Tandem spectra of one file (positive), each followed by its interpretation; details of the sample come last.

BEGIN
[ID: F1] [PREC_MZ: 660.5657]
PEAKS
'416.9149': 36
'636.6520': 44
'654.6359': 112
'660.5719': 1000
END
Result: Ion formula C40H79KNO3+; adduct and structure open. Another ion of the same compound would help confirm this. Retention time: 8.5 min.

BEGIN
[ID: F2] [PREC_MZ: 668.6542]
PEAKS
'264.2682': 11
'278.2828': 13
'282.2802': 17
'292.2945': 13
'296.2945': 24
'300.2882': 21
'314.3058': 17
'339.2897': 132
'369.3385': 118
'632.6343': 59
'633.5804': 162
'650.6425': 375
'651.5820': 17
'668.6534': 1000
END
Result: Tentatively the lipid Cer 42:0;O3 (C42H85NO4, [M+H]+). Retention time: 8.6 min.
Annotated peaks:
  282.2802: C18H36NO+
  296.2945: C19H38NO+
  300.2882: C18H38NO2+
  314.3058: C19H40NO2+
  339.2897: C21H39O3+
  369.3385: C23H45O3+
  632.6343: C42H82NO2+ (loss of 2 H2O)
  650.6425: C42H84NO3+ (loss of H2O)
  668.6534: precursor

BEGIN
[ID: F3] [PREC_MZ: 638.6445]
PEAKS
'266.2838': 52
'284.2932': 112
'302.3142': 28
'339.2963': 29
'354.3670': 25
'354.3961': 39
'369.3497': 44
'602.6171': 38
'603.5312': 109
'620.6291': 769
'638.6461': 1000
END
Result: Ion formula C41H84NO3+; adduct and structure open. This scan alone may not settle the call. Retention time: 8.9 min.

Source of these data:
Run type: pooled QC
Dataset: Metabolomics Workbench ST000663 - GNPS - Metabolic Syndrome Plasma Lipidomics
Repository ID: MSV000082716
